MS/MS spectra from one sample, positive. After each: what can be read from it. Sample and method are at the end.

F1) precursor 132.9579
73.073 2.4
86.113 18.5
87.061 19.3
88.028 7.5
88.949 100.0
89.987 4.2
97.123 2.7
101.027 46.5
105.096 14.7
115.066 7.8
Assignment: Likely inorganic or metal-containing ion. This scan alone may not settle the call. RT 507 s.

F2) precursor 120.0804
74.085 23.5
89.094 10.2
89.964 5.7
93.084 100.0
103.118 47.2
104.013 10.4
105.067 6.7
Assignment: Ion formula probably C8H10N+. This scan alone may not settle the call. Much of the strong signal is not assigned to this ion. RT 499 s.

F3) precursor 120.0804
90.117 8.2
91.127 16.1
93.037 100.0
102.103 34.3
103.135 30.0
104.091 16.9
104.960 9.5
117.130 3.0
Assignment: Ion formula probably C8H10N+. This scan alone may not settle the call. Much of the strong signal is not assigned to this ion. RT 502 s.

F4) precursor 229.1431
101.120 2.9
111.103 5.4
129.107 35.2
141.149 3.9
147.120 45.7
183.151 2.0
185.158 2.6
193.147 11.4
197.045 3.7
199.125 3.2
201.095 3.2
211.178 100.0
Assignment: Ion formula probably C12H21O4+. This scan alone may not settle the call. Much of the strong signal is not assigned to this ion. RT 503 s.

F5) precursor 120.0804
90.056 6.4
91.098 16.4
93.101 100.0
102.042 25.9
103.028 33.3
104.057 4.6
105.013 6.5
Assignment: Ion formula probably C8H10N+. This scan alone may not settle the call. Much of the strong signal is not assigned to this ion. RT 500 s.

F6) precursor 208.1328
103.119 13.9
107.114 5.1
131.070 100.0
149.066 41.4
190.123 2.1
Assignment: Ion formula probably C12H18NO2+. This scan alone may not settle the call. Much of the strong signal is not assigned to this ion. RT 507 s.

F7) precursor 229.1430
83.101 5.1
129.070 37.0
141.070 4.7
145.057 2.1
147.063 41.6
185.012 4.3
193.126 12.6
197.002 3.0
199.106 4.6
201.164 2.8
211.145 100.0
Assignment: Ion formula probably C12H21O4+. This scan alone may not settle the call. Much of the strong signal is not assigned to this ion. RT 506 s.

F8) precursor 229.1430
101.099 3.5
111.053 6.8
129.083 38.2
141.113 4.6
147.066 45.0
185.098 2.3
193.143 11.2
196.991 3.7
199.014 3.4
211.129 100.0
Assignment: Ion formula probably C12H21O4+. This scan alone may not settle the call. RT 496 s.

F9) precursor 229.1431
83.084 4.8 C6H11+
101.109 2.7
111.116 6.7 C8H15+
129.038 34.2
141.177 3.6
145.051 2.6
147.079 44.0 C10H11O+
183.064 2.6
185.053 3.1
187.204 2.3
193.111 12.9
197.129 3.5
199.129 4.9
211.133 100.0 C12H19O3+
Assignment: Likely formula C12H20O4 ([M+H]+, ion C12H21O4+). This scan alone may not settle the call. RT 504 s.

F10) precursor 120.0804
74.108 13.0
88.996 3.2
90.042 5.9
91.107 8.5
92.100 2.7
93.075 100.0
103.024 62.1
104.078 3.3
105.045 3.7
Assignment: Ion formula probably C8H10N+. This scan alone may not settle the call. Much of the strong signal is not assigned to this ion. RT 497 s.

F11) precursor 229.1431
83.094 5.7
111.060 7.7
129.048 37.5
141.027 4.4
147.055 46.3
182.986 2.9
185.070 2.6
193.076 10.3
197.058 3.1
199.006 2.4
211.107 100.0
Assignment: Ion formula C12H21O4+; adduct and structure open. This scan alone may not settle the call. Much of the strong signal is not assigned to this ion. RT 498 s.

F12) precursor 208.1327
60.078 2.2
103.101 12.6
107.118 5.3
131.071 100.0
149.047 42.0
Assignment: Ion formula probably C12H18NO2+. This scan alone may not settle the call. RT 509 s.

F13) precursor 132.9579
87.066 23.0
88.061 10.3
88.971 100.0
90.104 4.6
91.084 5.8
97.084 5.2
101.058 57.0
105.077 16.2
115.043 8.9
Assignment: Likely inorganic or metal-containing ion. This scan alone may not settle the call. RT 506 s.

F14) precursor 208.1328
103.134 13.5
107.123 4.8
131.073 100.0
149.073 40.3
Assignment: Ion formula probably C12H18NO2+. This scan alone may not settle the call. RT 508 s.

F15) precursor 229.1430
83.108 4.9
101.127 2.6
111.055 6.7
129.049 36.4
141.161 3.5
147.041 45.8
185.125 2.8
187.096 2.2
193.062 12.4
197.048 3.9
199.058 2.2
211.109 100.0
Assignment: Ion formula probably C12H21O4+. This scan alone may not settle the call. Much of the strong signal is not assigned to this ion. RT 501 s.

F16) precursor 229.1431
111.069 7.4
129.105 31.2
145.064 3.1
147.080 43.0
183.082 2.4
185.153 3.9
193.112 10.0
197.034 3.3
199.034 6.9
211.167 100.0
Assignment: Ion formula probably C12H21O4+. This scan alone may not settle the call. Much of the strong signal is not assigned to this ion. RT 507 s.

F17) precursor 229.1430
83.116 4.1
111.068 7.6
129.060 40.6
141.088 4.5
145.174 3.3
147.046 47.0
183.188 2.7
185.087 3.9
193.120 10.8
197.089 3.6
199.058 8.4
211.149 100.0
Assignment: Ion formula probably C12H21O4+. This scan alone may not settle the call. Much of the strong signal is not assigned to this ion. RT 509 s.

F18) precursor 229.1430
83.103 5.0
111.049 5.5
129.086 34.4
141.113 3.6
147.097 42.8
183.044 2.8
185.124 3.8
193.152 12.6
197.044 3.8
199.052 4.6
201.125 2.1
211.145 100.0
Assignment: Ion formula probably C12H21O4+. This scan alone may not settle the call. Much of the strong signal is not assigned to this ion. RT 505 s.

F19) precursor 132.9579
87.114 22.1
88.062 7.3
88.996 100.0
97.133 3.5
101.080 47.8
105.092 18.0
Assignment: Likely inorganic or metal-containing ion. This scan alone may not settle the call. RT 503 s.

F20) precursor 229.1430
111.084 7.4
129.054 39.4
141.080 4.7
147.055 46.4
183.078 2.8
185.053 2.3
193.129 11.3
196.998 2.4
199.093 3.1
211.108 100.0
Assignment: Ion formula C12H21O4+; adduct and structure open. This scan alone may not settle the call. Much of the strong signal is not assigned to this ion. RT 499 s.

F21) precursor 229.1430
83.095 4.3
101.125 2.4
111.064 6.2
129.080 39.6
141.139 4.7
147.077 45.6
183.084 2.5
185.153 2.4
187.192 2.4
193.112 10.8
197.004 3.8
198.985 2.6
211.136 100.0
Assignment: Ion formula probably C12H21O4+. This scan alone may not settle the call. RT 497 s.

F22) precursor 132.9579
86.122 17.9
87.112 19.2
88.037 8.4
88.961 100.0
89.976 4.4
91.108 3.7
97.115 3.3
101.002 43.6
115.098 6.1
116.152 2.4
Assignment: Likely inorganic or metal-containing ion. This scan alone may not settle the call. RT 508 s.

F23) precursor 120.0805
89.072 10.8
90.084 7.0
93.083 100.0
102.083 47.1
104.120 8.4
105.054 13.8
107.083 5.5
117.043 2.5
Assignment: Ion formula probably C8H10N+. This scan alone may not settle the call. Much of the strong signal is not assigned to this ion. RT 503 s.

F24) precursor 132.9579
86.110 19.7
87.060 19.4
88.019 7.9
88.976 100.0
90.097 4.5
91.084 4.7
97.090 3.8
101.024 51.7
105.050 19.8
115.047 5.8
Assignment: Likely inorganic or metal-containing ion. This scan alone may not settle the call. RT 502 s.

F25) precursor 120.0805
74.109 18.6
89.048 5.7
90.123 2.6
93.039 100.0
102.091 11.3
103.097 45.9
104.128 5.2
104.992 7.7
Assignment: Ion formula probably C8H10N+. This scan alone may not settle the call. Much of the strong signal is not assigned to this ion. RT 498 s.

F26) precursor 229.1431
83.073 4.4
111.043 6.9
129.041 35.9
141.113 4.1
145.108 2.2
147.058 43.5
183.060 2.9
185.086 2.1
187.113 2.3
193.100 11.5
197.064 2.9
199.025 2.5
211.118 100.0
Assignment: Ion formula C12H21O4+; adduct and structure open. This scan alone may not settle the call. Much of the strong signal is not assigned to this ion. RT 500 s.

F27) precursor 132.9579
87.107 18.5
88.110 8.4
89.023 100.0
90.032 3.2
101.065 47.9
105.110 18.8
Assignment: Likely inorganic or metal-containing ion. This scan alone may not settle the call. RT 504 s.

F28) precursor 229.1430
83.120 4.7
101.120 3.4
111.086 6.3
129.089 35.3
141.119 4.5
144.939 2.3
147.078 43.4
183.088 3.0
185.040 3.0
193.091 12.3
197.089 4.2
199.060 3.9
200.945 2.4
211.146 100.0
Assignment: Ion formula probably C12H21O4+. This scan alone may not settle the call. Much of the strong signal is not assigned to this ion. RT 502 s.

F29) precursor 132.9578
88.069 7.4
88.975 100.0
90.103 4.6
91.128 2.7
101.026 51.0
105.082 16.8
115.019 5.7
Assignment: Likely inorganic or metal-containing ion. This scan alone may not settle the call. RT 509 s.

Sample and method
Source: Homo sapiens
MS platform: LTQ Orbitrap Velos (Thermo Scientific)
Study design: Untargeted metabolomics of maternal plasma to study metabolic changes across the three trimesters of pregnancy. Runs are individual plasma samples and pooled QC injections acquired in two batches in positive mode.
This injection: material: maternal plasma
Dataset: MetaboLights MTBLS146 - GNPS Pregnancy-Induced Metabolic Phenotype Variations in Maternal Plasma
